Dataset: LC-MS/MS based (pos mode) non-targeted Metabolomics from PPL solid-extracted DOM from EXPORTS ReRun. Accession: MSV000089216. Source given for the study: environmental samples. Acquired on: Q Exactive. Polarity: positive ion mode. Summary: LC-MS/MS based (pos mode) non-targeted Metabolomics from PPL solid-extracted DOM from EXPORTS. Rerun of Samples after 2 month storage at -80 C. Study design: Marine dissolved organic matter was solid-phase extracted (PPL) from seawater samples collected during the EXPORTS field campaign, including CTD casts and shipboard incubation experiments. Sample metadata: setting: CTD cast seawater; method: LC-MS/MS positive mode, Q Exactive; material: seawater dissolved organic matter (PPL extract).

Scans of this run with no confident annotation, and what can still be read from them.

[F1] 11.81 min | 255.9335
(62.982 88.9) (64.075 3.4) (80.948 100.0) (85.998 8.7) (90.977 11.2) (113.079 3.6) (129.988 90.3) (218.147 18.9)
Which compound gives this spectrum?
Likely inorganic or metal-containing ion.

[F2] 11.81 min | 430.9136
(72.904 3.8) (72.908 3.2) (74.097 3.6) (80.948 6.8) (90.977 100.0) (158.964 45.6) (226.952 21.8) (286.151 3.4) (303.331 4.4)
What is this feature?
Likely salt cluster ion: C6H6O12Na7+.

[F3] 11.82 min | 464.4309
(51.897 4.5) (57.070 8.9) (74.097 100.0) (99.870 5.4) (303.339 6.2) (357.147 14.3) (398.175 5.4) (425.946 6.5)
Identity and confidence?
Composition C26H58NO5+; not identified further. Class: Organooxygen compounds. This scan alone may not settle the call.
Assigned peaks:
  57.070: C4H9+

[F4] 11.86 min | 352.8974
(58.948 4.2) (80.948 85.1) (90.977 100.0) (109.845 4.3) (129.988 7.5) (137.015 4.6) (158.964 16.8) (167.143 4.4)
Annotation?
Likely inorganic or metal-containing ion.

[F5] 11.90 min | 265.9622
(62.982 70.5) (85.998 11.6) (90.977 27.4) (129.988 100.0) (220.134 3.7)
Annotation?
Likely inorganic or metal-containing ion.

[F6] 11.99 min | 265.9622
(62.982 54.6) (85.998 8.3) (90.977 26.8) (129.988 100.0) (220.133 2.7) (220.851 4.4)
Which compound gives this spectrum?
Likely inorganic or metal-containing ion.

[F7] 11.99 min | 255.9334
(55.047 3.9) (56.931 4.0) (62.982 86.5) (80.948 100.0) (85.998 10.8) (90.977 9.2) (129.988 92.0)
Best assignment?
Likely inorganic or metal-containing ion.

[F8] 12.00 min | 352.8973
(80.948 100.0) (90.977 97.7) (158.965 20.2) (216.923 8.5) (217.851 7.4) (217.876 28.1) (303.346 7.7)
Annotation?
Likely inorganic or metal-containing ion.

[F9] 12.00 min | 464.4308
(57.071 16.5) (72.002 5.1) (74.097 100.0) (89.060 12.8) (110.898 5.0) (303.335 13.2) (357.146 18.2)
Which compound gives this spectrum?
Composition C26H58NO5+; not identified further. Class: Organooxygen compounds. This scan alone may not settle the call.
Assigned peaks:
  57.071: C4H9+

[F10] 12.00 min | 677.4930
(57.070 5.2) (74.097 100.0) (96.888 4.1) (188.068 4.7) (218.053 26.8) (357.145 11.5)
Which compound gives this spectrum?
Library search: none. No confident formula. Low-mass fragments fit 74.097 C4H12N+, 57.070 C4H9+.

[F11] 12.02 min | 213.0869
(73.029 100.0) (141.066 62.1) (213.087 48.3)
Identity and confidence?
Likely formula C9H12N2O4 ([M+H]+, ion C9H13N2O4+).
Structure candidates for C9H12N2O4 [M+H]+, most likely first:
  0.15 3-[3-(2-carboxyethyl)imidazol-3-ium-1-yl]propanoic acid, O=C([O-])CC[n+]1ccn(CCC(=O)O)c1
  0.85 not listed
Assigned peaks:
  73.029: C3H5O2+
  141.066: C6H9N2O2+ (C3H4O2 lost)
  213.087: C9H13N2O4+ (precursor)

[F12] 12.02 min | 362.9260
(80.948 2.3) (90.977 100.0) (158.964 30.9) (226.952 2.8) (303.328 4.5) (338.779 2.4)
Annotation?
Likely salt cluster ion: C5H5O10Na6+.

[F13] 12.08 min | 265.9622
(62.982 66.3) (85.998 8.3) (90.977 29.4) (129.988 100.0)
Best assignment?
Likely inorganic or metal-containing ion.

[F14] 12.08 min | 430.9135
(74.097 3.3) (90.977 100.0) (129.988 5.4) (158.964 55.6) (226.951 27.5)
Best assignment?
Likely salt cluster ion: C6H6O12Na7+.

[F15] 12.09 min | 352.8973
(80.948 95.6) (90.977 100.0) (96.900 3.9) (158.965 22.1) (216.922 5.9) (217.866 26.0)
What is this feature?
Likely inorganic or metal-containing ion.

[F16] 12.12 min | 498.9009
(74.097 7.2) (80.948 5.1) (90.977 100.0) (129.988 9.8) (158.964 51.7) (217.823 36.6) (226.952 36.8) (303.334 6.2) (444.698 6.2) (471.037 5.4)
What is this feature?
Likely salt cluster ion: C7H3O10F6Na6+.

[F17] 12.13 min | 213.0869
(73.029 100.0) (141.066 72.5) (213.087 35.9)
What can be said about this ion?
Likely formula C9H12N2O4 ([M+H]+, ion C9H13N2O4+).
Structure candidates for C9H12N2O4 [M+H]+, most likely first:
  0.15 3-[3-(2-carboxyethyl)imidazol-3-ium-1-yl]propanoic acid, O=C([O-])CC[n+]1ccn(CCC(=O)O)c1
  0.85 not listed
Assigned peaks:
  73.029: C3H5O2+
  141.066: C6H9N2O2+ (C3H4O2 lost)
  213.087: C9H13N2O4+ (precursor)

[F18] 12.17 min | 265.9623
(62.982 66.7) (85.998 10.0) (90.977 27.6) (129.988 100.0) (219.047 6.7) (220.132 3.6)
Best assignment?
Likely inorganic or metal-containing ion.

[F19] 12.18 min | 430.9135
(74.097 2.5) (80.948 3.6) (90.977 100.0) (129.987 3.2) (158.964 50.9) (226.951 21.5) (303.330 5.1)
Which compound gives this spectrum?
Likely salt cluster ion: C6H6O12Na7+.

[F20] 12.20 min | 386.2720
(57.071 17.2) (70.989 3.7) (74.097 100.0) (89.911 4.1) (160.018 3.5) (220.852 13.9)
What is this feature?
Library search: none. Tentative formulas, best first: C21H40NO3S+ 0.50. Low-mass fragments fit 74.097 C4H12N+, 57.071 C4H9+.

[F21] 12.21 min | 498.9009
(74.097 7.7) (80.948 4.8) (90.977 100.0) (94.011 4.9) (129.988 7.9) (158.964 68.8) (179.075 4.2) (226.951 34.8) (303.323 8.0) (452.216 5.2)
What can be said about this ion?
Likely salt cluster ion: C7H3O10F6Na6+.

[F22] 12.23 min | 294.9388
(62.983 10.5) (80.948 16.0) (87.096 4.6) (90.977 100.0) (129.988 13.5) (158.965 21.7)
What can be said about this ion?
Likely inorganic or metal-containing ion.

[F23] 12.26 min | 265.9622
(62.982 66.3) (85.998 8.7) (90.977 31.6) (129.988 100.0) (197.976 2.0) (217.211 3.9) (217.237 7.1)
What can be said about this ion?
Likely inorganic or metal-containing ion.

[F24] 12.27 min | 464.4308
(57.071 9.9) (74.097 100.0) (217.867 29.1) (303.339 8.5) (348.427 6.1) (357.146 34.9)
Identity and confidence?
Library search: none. No confident formula. Low-mass fragments fit 74.097 C4H12N+, 57.071 C4H9+.

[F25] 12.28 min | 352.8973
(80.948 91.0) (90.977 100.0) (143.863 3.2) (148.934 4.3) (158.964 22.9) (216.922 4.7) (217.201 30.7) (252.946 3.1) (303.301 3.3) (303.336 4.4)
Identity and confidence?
Likely inorganic or metal-containing ion.

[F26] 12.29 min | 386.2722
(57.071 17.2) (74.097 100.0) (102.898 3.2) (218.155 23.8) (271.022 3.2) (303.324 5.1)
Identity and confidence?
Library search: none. Tentative formulas, best first: C21H40NO3S+ 0.46. Low-mass fragments fit 74.097 C4H12N+.

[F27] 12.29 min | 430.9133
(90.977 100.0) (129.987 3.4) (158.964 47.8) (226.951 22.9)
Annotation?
Likely salt cluster ion: C6H6O12Na7+.

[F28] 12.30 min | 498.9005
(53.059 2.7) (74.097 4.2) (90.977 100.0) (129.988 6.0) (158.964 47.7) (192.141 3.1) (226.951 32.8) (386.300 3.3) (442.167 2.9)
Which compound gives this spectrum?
Likely salt cluster ion: C7H3O10F6Na6+.

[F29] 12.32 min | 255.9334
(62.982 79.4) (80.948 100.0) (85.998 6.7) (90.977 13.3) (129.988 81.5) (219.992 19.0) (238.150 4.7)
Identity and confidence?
Likely inorganic or metal-containing ion.

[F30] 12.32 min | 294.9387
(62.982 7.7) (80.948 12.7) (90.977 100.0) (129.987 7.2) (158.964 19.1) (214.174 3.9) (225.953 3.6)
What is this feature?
Likely inorganic or metal-containing ion.
